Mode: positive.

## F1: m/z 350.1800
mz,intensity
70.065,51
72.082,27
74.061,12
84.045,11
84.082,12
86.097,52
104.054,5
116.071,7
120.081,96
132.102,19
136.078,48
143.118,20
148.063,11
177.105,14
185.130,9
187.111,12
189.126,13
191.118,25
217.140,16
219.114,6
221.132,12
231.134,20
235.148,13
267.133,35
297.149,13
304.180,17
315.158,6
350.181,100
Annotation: Tentative composition C15H28NO8+. This scan alone may not settle the call. It comes off at 55 s.

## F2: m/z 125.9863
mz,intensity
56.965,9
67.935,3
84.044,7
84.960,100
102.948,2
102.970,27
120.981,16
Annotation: Reads as calcium adduct ion (CaC3H4NO2+). It comes off at 52 s.

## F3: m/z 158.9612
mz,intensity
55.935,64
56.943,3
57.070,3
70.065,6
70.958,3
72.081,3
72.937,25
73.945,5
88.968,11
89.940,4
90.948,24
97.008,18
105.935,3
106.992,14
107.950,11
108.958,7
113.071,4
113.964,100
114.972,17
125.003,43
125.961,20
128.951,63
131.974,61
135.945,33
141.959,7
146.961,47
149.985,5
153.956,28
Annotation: Reads as inorganic or metal-containing ion. It comes off at 55 s.

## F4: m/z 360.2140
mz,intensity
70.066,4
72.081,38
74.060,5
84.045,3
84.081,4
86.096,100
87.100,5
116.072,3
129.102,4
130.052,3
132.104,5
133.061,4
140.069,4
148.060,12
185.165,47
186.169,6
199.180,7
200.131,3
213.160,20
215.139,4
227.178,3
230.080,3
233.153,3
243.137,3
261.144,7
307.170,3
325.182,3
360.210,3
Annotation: Tentatively Leu-Val-Glu, CC(C)CC(N)C(=O)NC(C(=O)NC(CCC(=O)O)C(=O)O)C(C)C or a related isomer (C16H29N3O6, [M+H]+). Likely class: Polypeptides. It comes off at 54 s.
Chance of each structure for C16H29N3O6 [M+H]+: Leu-Val-Glu, CC(C)CC(N)C(=O)NC(C(=O)NC(CCC(=O)O)C(=O)O)C(C)C 8%; Val-Leu-Glu, CC(C)CC(NC(=O)C(N)C(C)C)C(=O)NC(CCC(=O)O)C(=O)O 6%; not listed 86%

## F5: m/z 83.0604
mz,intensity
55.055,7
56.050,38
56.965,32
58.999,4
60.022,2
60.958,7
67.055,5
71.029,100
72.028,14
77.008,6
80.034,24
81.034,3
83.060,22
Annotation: Tentative composition C4H7N2+. This scan alone may not settle the call. Much of the strong signal is not assigned to this ion. It comes off at 53 s.

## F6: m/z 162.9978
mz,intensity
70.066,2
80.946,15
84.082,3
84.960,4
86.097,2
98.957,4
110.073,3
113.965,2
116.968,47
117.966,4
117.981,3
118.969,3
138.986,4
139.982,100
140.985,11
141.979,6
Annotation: Reads as inorganic or metal-containing ion. It comes off at 56 s.

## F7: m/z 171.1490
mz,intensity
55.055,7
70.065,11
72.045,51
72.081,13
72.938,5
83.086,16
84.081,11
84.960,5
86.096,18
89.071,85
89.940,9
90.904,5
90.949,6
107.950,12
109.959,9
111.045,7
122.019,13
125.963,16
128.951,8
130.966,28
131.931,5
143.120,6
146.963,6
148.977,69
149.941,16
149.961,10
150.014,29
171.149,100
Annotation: Tentatively 3-Cyclohexyl-1,1-dimethylurea, CN(C)C(=O)NC1CCCCC1 or a related isomer (C9H18N2O, [M+H]+). It comes off at 57 s.
Chance of each structure for C9H18N2O [M+H]+: 3-Cyclohexyl-1,1-dimethylurea, CN(C)C(=O)NC1CCCCC1 29%; not listed 71%

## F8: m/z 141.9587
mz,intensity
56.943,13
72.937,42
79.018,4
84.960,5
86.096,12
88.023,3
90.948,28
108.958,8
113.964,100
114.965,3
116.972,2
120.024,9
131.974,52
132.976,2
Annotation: Reads as inorganic or metal-containing ion. It comes off at 49 s.

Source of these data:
Organism or sample type: Mus musculus
MS platform: Q Exactive
Run details: method: RPLC positive mode Q Exactive; health: obstructive sleep apnea model; treatment: intermittent hypoxia and hypercapnia; medium: high-fat diet; material: feces; genotype: Ldlr knockout; time: age 13.5 weeks
Project: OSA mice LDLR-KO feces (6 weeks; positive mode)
